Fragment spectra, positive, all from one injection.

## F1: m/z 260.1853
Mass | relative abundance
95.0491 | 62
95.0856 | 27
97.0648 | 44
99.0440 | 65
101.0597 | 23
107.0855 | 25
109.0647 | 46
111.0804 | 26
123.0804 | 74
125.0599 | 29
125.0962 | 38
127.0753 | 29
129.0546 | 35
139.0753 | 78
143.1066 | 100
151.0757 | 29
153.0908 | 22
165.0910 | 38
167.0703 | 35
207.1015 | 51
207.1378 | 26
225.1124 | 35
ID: Likely formula C13H22O4 ([M+NH4]+, ion C13H26NO4+). A better scan would help confirm this. (p = 0.76). Eluted at 1.5 min.
Fragment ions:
- m/z 95.0491 C6H7O+
- m/z 95.0856 C7H11+
- m/z 97.0648 C6H9O+
- m/z 99.0440 C5H7O2+
- m/z 101.0597 C5H9O2+
- m/z 107.0855 C8H11+
- m/z 109.0647 C7H9O+
- m/z 111.0804 C7H11O+
- m/z 125.0599 C7H9O2+
- m/z 127.0753 C7H11O2+
- m/z 129.0546 C6H9O3+
- m/z 139.0753 C8H11O2+
- m/z 143.1066 C8H15O2+
- m/z 165.0910 C10H13O2+
- m/z 207.1378 C13H19O2+

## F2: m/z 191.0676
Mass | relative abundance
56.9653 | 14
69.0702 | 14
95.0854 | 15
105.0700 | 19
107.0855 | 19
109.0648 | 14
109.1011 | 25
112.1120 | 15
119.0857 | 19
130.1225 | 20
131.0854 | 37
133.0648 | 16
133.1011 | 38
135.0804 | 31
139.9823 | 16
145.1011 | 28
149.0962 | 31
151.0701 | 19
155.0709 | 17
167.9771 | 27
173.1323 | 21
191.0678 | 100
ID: Tentative composition C9H12NaO3+. This ion alone may not settle the call. Eluted at 1.5 min.

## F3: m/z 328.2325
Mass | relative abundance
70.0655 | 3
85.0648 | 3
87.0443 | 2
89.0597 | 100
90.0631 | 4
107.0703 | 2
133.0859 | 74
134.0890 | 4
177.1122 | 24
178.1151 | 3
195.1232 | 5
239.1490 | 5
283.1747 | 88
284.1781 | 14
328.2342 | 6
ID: [M+NH4]+ of C14H30O7; best candidate, uncertain: CCOCCOCCOCCOCCOCCOCCO. Likely class: Organooxygen compounds. (p = 0.62). Eluted at 1.5 min.
Fragment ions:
- m/z 89.0597 C4H9O2+
- m/z 177.1122 C8H17O4+
- m/z 195.1232 C8H19O5+
- m/z 239.1490 C10H23O6+
- m/z 283.1747 C12H27O7+
- m/z 328.2342 precursor
Possible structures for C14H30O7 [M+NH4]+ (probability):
- 0.62 CCOCCOCCOCCOCCOCCOCCO
- 0.38 not listed

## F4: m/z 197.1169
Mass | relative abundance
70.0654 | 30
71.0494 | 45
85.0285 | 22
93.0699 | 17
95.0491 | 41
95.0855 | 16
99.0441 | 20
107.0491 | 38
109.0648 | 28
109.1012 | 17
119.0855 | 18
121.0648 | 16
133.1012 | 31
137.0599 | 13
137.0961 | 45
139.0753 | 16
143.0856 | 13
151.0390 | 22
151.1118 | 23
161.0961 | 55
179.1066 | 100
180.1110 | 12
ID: Neutral losses: H2O to 179.1066, 2 H2O to 161.0961, CH2O2 to 151.1118, C2H4O2 to 137.0961. Low-mass fragments fit 151.1118 C10H15O+, 137.0961 C9H13O+, 119.0855 C9H11+, 109.1012 C8H13+, 109.0648 C7H9O+, 95.0855 C7H11+, 93.0699 C7H9+, 85.0285 C4H5O2+, 71.0494 C4H7O+. No formula scored well. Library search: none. Eluted at 1.5 min.

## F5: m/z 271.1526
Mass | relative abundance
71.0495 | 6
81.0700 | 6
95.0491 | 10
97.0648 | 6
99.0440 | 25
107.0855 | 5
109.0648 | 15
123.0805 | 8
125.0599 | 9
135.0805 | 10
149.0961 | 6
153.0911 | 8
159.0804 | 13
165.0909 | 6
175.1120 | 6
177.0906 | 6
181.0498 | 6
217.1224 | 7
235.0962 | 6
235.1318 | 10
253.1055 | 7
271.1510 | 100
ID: Neutral losses: 2 H2O to 235.1318. Candidate ion formulas, none certain: C14H23O5+, score 0.77. Under C14H23O5+: fragment formulas: 235.1318 C14H19O3+, 217.1224 C14H17O2+, 177.0906 C11H13O2+, 175.1120 C12H15O+, 165.0909 C10H13O2+, 159.0804 C11H11O+, 153.0911 C9H13O2+, 125.0599 C7H9O2+, 109.0648 C7H9O+, 107.0855 C8H11+, 99.0440 C5H7O2+, 97.0648 C6H9O+, 95.0491 C6H7O+, 81.0700 C6H9+, 71.0495 C4H7O+. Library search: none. Eluted at 1.5 min.

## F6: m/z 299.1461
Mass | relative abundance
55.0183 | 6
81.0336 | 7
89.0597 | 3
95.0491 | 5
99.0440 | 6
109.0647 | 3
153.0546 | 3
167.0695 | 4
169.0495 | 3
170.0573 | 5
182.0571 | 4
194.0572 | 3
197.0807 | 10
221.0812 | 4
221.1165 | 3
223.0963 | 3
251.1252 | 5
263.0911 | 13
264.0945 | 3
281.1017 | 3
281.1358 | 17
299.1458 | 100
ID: Neutral losses: H2O to 281.1358. Low-mass fragments fit 89.0597 C4H9O2+, 81.0336 C5H5O+, 55.0183 C3H3O+. No formula scored well. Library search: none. Eluted at 1.6 min.

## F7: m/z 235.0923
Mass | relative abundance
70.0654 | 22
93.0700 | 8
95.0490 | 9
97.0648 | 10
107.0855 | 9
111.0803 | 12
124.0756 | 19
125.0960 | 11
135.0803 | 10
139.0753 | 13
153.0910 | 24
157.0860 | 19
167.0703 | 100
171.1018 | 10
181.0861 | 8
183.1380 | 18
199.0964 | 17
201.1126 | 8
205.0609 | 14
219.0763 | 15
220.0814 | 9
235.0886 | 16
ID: Low-mass fragments fit 157.0860 C8H13O3+, 107.0855 C8H11+, 97.0648 C6H9O+, 93.0700 C7H9+, 70.0654 C4H8N+. No formula scored well. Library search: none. Eluted at 1.6 min.

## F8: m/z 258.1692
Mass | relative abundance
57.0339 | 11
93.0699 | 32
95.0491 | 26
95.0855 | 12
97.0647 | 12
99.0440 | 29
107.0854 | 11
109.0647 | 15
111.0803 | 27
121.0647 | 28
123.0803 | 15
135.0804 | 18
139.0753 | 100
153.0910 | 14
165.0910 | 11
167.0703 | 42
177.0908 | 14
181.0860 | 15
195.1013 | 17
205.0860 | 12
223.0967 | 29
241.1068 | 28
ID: Tentative composition C13H24NO4+. (p = 0.63). Eluted at 1.6 min.
Fragment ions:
- m/z 57.0339 C3H5O+
- m/z 93.0699 C7H9+
- m/z 95.0491 C6H7O+
- m/z 95.0855 C7H11+
- m/z 97.0647 C6H9O+
- m/z 99.0440 C5H7O2+
- m/z 107.0854 C8H11+
- m/z 109.0647 C7H9O+
- m/z 111.0803 C7H11O+
- m/z 121.0647 C8H9O+
- m/z 139.0753 C8H11O2+
- m/z 153.0910 C9H13O2+
- m/z 165.0910 C10H13O2+
- m/z 177.0908 C11H13O2+
- m/z 181.0860 C10H13O3+
- m/z 195.1013 C11H15O3+

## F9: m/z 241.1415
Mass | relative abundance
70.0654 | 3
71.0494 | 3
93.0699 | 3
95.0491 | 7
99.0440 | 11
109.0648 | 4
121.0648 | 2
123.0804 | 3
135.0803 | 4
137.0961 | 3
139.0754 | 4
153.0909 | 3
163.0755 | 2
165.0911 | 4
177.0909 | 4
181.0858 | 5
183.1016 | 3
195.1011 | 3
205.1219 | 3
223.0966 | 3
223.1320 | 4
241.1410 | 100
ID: Neutral losses: H2O to 223.1320. Low-mass fragments fit 137.0961 C9H13O+, 93.0699 C7H9+, 71.0494 C4H7O+, 70.0654 C4H8N+. No formula scored well. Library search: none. Eluted at 1.6 min.

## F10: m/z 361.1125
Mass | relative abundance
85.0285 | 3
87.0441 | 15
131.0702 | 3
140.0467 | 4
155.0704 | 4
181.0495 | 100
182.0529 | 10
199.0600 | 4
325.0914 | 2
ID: [M+H]+ of C15H20O10; a weak lead is COc1cc(C(=O)OCC2OC(O)C(O)C(O)C2O)cc(OC)c1O or something close to it. (p = 0.53). Eluted at 1.6 min.
Fragment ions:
- m/z 87.0441 C4H7O2+
- m/z 155.0704 C8H11O3+
- m/z 181.0495 C9H9O4+
- m/z 199.0600 C9H11O5+
Possible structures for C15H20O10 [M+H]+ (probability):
- 0.53 COc1cc(C(=O)OCC2OC(O)C(O)C(O)C2O)cc(OC)c1O
- 0.47 not listed

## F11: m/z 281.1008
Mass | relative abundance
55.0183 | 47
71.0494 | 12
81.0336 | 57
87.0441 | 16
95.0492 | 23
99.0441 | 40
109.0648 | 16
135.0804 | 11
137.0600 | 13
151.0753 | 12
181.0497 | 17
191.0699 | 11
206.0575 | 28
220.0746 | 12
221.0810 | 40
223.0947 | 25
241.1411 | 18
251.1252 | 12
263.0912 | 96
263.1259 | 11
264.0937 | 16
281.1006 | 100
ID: Tentative composition C12H18NaO6+. This ion alone may not settle the call. (p = 0.88). Eluted at 1.6 min.
Fragment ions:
- m/z 55.0183 C3H3O+
- m/z 71.0494 C4H7O+
- m/z 81.0336 C5H5O+
- m/z 87.0441 C4H7O2+
- m/z 95.0492 C6H7O+
- m/z 99.0441 C5H7O2+
- m/z 109.0648 C7H9O+
- m/z 137.0600 C8H9O2+
- m/z 151.0753 C9H11O2+
- m/z 181.0497 C9H9O4+
- m/z 191.0699 C11H11O3+
- m/z 221.0810 C12H13O4+
- m/z 223.0947 C10H16NaO4+
- m/z 281.1006 precursor

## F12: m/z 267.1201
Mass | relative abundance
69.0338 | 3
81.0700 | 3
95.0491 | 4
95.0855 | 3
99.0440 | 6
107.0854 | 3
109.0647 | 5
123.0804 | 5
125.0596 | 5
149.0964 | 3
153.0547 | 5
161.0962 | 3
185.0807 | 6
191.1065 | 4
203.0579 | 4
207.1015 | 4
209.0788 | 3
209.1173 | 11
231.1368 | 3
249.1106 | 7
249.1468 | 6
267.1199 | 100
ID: Likely formula C12H20O5 ([M+Na]+, ion C12H20NaO5+). A better scan would help confirm this. (p = 0.70). Eluted at 1.6 min.
Fragment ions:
- m/z 69.0338 C4H5O+
- m/z 81.0700 C6H9+
- m/z 95.0491 C6H7O+
- m/z 95.0855 C7H11+
- m/z 99.0440 C5H7O2+
- m/z 107.0854 C8H11+
- m/z 109.0647 C7H9O+
- m/z 125.0596 C7H9O2+
- m/z 153.0547 C8H9O3+
- m/z 161.0962 C11H13O+
- m/z 185.0807 C9H13O4+
- m/z 191.1065 C12H15O2+
- m/z 207.1015 C12H15O3+
- m/z 209.0788 C9H14NaO4+
- m/z 209.1173 C12H17O3+
- m/z 249.1106 C12H18NaO4+
- m/z 267.1199 precursor

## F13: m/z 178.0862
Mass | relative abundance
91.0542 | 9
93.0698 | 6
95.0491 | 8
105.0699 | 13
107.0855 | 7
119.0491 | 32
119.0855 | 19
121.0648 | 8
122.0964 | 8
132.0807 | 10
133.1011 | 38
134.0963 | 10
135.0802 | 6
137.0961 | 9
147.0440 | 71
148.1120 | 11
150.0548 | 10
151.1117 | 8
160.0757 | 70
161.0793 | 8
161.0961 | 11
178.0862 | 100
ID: Likely formula C10H11NO2 ([M+H]+, ion C10H12NO2+). (p = 0.87). Eluted at 1.6 min.
Fragment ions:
- m/z 91.0542 C7H7+
- m/z 93.0698 C7H9+
- m/z 95.0491 C6H7O+
- m/z 105.0699 C8H9+
- m/z 107.0855 C8H11+
- m/z 119.0491 C8H7O+
- m/z 119.0855 C9H11+
- m/z 121.0648 C8H9O+
- m/z 122.0964 C8H12N+
- m/z 132.0807 C9H10N+
- m/z 134.0963 C9H12N+
- m/z 147.0440 C9H7O2+
- m/z 150.0548 C8H8NO2+
- m/z 160.0757 C10H10NO+
- m/z 178.0862 precursor

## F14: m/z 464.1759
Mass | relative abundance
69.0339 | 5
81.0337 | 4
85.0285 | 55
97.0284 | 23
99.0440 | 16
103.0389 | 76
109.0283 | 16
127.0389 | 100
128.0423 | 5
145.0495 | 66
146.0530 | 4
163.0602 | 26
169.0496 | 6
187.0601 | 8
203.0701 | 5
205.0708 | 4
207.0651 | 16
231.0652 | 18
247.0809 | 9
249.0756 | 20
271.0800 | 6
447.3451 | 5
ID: [M+NH4]+ of C19H26O12; a weak lead is COc1cc(OC2OC(COC(=O)CC(C)(O)CC(=O)O)C(O)C(O)C2O)ccc1O or something close to it. (p = 0.51). Eluted at 1.6 min.
Fragment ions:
- m/z 69.0339 C4H5O+
- m/z 85.0285 C4H5O2+
- m/z 97.0284 C5H5O2+
- m/z 99.0440 C5H7O2+
- m/z 103.0389 C4H7O3+
- m/z 109.0283 C6H5O2+
- m/z 127.0389 C6H7O3+
- m/z 145.0495 C6H9O4+
- m/z 163.0602 C6H11O5+
- m/z 169.0496 C8H9O4+
- m/z 187.0601 C8H11O5+
- m/z 203.0701 C12H11O3+
- m/z 207.0651 C11H11O4+
- m/z 231.0652 C13H11O4+
- m/z 247.0809 C10H15O7+
- m/z 249.0756 C13H13O5+
- m/z 271.0800 C12H15O7+
Possible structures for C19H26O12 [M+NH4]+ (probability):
- 0.28 COc1cc(OC2OC(COC(=O)CC(C)(O)CC(=O)O)C(O)C(O)C2O)ccc1O
- 0.72 not listed

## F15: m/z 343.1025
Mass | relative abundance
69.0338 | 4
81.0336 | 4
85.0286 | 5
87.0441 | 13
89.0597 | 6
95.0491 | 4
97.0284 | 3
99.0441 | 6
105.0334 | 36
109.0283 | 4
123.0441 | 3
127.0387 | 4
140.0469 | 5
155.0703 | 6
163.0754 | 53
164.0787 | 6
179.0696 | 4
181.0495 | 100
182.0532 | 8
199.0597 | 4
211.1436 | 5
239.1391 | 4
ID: [M+H-H2O]+ of C15H20O10; a weak lead is COc1cc(C(=O)OCC2OC(O)C(O)C(O)C2O)cc(OC)c1O or something close to it. Likely class: Tannins. (p = 0.54). Eluted at 1.6 min.
Fragment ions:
- m/z 69.0338 C4H5O+
- m/z 81.0336 C5H5O+
- m/z 85.0286 C4H5O2+
- m/z 87.0441 C4H7O2+
- m/z 89.0597 C4H9O2+
- m/z 95.0491 C6H7O+
- m/z 99.0441 C5H7O2+
- m/z 105.0334 C7H5O+
- m/z 109.0283 C6H5O2+
- m/z 127.0387 C6H7O3+
- m/z 155.0703 C8H11O3+
- m/z 163.0754 C10H11O2+
- m/z 181.0495 C9H9O4+
- m/z 199.0597 C9H11O5+
Possible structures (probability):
- 0.54 COc1cc(C(=O)OCC2OC(O)C(O)C(O)C2O)cc(OC)c1O as [M+H-H2O]+
- 0.09 Benzoic acid + 1O, 2MeO, O-Hex, COc1cc(C(=O)OC2OC(CO)C(O)C(O)C2O)cc(OC)c1O as [M+H-H2O]+
- 0.03 COc1cc2cc(OC)c1OC1OC(COC2=O)C(O)C(O)C1O as [M+H]+
- 0.34 not listed

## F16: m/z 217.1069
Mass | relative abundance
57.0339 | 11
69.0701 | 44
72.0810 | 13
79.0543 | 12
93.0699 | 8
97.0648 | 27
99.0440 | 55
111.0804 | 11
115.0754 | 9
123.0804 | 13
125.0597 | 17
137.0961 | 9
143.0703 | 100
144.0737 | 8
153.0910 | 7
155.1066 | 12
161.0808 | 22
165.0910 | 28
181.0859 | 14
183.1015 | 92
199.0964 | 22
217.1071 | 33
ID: Likely formula C10H16O5 ([M+H]+, ion C10H17O5+). (p = 0.82). Eluted at 1.6 min.
Fragment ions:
- m/z 57.0339 C3H5O+
- m/z 69.0701 C5H9+
- m/z 79.0543 C6H7+
- m/z 93.0699 C7H9+
- m/z 97.0648 C6H9O+
- m/z 99.0440 C5H7O2+
- m/z 111.0804 C7H11O+
- m/z 115.0754 C6H11O2+
- m/z 125.0597 C7H9O2+
- m/z 137.0961 C9H13O+
- m/z 143.0703 C7H11O3+
- m/z 153.0910 C9H13O2+
- m/z 155.1066 C9H15O2+
- m/z 161.0808 C7H13O4+
- m/z 181.0859 C10H13O3+
- m/z 199.0964 C10H15O4+
- m/z 217.1071 precursor

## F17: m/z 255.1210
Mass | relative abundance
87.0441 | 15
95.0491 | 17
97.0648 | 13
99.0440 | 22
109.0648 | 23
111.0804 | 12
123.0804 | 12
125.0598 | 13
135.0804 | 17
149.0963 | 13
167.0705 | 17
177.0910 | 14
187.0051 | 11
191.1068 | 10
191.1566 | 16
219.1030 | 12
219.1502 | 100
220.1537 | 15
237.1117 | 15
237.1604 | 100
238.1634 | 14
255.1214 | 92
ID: Tentative composition C13H19O5+. A better scan would help confirm this. Eluted at 1.6 min.

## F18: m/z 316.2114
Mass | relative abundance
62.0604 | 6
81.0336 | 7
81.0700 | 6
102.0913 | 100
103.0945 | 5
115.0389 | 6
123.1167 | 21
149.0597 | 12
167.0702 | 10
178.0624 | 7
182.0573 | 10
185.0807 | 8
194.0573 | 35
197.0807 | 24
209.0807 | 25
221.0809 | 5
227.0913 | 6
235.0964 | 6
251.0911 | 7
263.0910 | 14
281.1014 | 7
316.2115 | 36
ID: Likely formula C16H29NO5 ([M+H]+, ion C16H30NO5+). A better scan would help confirm this. (p = 0.91). Eluted at 1.6 min.
Fragment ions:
- m/z 62.0604 C2H8NO+
- m/z 81.0336 C5H5O+
- m/z 81.0700 C6H9+
- m/z 102.0913 C5H12NO+
- m/z 115.0389 C5H7O3+
- m/z 123.1167 C9H15+
- m/z 149.0597 C9H9O2+
- m/z 167.0702 C9H11O3+
- m/z 185.0807 C9H13O4+
- m/z 316.2115 precursor
Possible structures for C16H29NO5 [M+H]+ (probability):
- 0.40 COC(=O)CCC(=O)OCCN1C(C)(C)CC(O)CC1(C)C
- 0.04 C=C(CC(=O)OC)OOCCN1C(C)(C)CC(O)CC1(C)C
- 0.56 not listed

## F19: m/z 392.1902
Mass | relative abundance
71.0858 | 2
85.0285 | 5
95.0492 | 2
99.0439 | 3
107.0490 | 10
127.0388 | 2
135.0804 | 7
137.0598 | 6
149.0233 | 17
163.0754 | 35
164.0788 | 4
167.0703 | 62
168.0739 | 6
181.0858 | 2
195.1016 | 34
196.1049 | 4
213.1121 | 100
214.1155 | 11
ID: [M+NH4]+ of C17H26O9; a weak lead is Dihydrosyringin, COc1cc(CCCO)cc(OC)c1OC1OC(CO)C(O)C(O)C1O or something close to it. Likely class: Organooxygen compounds. (p = 0.62). Eluted at 1.6 min.
Fragment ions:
- m/z 85.0285 C4H5O2+
- m/z 107.0490 C7H7O+
- m/z 137.0598 C8H9O2+
- m/z 149.0233 C8H5O3+
- m/z 163.0754 C10H11O2+
- m/z 167.0703 C9H11O3+
- m/z 195.1016 C11H15O3+
- m/z 213.1121 C11H17O4+
Possible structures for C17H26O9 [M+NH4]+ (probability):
- 0.62 Dihydrosyringin, COc1cc(CCCO)cc(OC)c1OC1OC(CO)C(O)C(O)C1O
- 0.38 not listed

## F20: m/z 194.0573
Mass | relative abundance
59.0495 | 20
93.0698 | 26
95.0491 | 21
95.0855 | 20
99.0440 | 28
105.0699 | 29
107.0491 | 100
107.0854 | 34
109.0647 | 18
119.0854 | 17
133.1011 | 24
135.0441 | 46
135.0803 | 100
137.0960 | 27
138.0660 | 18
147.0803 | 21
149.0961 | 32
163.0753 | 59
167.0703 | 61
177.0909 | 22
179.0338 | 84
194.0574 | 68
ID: Low-mass fragments fit 138.0660 C6H8N3O+, 59.0495 C3H7O+. No formula scored well. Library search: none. Eluted at 1.6 min.

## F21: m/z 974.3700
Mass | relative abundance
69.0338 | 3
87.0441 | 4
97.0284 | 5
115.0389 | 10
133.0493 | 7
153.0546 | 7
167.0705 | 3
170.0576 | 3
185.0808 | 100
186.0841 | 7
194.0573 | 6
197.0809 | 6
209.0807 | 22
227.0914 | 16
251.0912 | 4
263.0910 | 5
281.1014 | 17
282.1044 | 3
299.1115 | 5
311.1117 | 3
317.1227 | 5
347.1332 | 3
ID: Tentative composition C40H64NO26+. (p = 0.67). Eluted at 1.6 min.
Fragment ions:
- m/z 87.0441 C4H7O2+
- m/z 97.0284 C5H5O2+
- m/z 115.0389 C5H7O3+
- m/z 133.0493 C5H9O4+
- m/z 153.0546 C8H9O3+
- m/z 185.0808 C9H13O4+
- m/z 197.0809 C10H13O4+
- m/z 209.0807 C11H13O4+
- m/z 227.0914 C11H15O5+
- m/z 251.0912 C13H15O5+
- m/z 263.0910 C14H15O5+
- m/z 281.1014 C14H17O6+
- m/z 299.1115 C14H19O7+
- m/z 317.1227 C14H21O8+

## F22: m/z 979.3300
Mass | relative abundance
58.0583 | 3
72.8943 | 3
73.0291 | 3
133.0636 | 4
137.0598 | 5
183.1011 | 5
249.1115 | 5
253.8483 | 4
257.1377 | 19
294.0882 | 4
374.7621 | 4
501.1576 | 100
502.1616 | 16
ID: [2M+Na]+ of C20H30O13; a weak lead is Kelampayoside A, COc1cc(OC2OC(COC3OCC(O)(CO)C3O)C(O)C(O)C2O)cc(OC)c1OC or something close to it. This ion alone may not settle the call. (p = 0.54). Eluted at 1.7 min.
Fragment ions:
- m/z 137.0598 C8H9O2+
- m/z 183.1011 C10H15O3+
- m/z 249.1115 C14H17O4+
- m/z 257.1377 C13H21O5+

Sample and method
Species: Homo sapiens
Instrument: Q Exactive
Sample: method: C18 reverse phase, positive ESI, Q Exactive; time: day 7; material: oral cavity swab; extract: ethanol-water (9:1)
Tags: SEED, untargeted metabolomics, fecal
